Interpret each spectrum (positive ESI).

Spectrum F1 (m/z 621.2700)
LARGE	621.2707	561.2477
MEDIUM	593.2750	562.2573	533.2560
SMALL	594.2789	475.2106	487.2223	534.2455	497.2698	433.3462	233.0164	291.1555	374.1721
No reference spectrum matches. Formula: undetermined. Neutral losses: CO to 593.2750, C2H4O2 to 561.2477. Retention 492 s.

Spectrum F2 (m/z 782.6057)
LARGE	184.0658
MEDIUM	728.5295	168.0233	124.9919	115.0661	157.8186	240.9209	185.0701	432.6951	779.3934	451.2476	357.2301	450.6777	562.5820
A weak lead: PE 40:2, C45H86NO8P, [M+H-H2O]+. Much of the strong signal is not assigned to this ion. Retention 515 s.

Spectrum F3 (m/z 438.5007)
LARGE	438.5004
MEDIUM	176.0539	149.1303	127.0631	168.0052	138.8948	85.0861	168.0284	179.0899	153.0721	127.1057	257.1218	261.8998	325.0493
Tentative composition C30H64N+. A better scan would help confirm this. Retention 528 s.

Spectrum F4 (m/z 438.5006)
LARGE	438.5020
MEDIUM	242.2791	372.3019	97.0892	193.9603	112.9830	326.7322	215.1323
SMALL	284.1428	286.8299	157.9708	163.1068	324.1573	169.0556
Tentative composition C30H64N+. A better scan would help confirm this. Retention 530 s.

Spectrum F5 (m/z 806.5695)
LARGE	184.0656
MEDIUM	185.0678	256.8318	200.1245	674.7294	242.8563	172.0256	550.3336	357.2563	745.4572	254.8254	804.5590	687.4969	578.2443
Tentative composition C46H81NO8P+. Retention 536 s.

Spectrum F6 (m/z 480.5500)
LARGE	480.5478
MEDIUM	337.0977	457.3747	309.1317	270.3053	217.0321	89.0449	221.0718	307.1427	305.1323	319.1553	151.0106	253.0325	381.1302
Tentative composition C33H70N+. A better scan would help confirm this. Much of the strong signal is not assigned to this ion. Retention 575 s.

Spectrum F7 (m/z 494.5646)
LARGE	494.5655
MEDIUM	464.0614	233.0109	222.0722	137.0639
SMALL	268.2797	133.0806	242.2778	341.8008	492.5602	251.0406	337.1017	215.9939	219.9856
Tentative composition C34H72N+. Retention 588 s.

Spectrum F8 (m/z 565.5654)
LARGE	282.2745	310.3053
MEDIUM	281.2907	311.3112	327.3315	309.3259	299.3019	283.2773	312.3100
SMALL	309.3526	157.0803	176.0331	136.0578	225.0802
The ion is C36H73N2O2+. A better scan would help confirm this. Much of the strong signal is not assigned to this ion. Retention 634 s.

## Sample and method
Sample origin: Porites
MS platform: maXis
Study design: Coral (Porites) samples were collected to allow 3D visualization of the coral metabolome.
This injection: material: coral tissue
Data set: 3D Coral Metabolomics
MassIVE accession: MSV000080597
